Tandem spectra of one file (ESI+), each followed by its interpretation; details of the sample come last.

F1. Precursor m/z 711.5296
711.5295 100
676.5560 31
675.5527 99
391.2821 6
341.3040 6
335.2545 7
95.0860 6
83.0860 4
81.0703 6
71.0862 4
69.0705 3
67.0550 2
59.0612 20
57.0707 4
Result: Fragments with one fitting formula: 95.0860 C7H11+, 81.0703 C6H9+, 59.0612 C2H7N2+. RT = 10.8 min

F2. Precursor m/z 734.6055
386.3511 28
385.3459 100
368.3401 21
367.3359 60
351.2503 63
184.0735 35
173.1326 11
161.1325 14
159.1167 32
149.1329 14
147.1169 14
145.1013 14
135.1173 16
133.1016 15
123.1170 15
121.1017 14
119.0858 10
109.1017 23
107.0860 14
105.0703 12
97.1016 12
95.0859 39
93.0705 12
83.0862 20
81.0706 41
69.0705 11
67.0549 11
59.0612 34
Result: Fragments with one fitting formula: 173.1326 C13H17+, 161.1325 C12H17+, 159.1167 C12H15+, 149.1329 C11H17+, 147.1169 C11H15+, 145.1013 C11H13+, 135.1173 C10H15+, 133.1016 C10H13+, 123.1170 C9H15+, 121.1017 C9H13+, 119.0858 C9H11+, 109.1017 C8H13+, 107.0860 C8H11+, 105.0703 C8H9+, 97.1016 C7H13+, 95.0859 C7H11+, 93.0705 C7H9+, 83.0862 C6H11+, 81.0706 C6H9+, 69.0705 C5H9+, 67.0549 C5H7+, 59.0612 C2H7N2+. RT = 10.8 min

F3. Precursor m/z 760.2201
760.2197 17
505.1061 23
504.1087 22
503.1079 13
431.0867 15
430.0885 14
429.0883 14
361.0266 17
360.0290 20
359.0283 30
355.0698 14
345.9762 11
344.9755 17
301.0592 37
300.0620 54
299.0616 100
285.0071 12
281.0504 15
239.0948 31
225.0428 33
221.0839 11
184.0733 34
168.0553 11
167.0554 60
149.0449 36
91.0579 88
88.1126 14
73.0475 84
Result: Fragments with one fitting formula: 88.1126 C5H14N+. RT = 10.8 min

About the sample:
Sample origin: Homo sapiens
Preparation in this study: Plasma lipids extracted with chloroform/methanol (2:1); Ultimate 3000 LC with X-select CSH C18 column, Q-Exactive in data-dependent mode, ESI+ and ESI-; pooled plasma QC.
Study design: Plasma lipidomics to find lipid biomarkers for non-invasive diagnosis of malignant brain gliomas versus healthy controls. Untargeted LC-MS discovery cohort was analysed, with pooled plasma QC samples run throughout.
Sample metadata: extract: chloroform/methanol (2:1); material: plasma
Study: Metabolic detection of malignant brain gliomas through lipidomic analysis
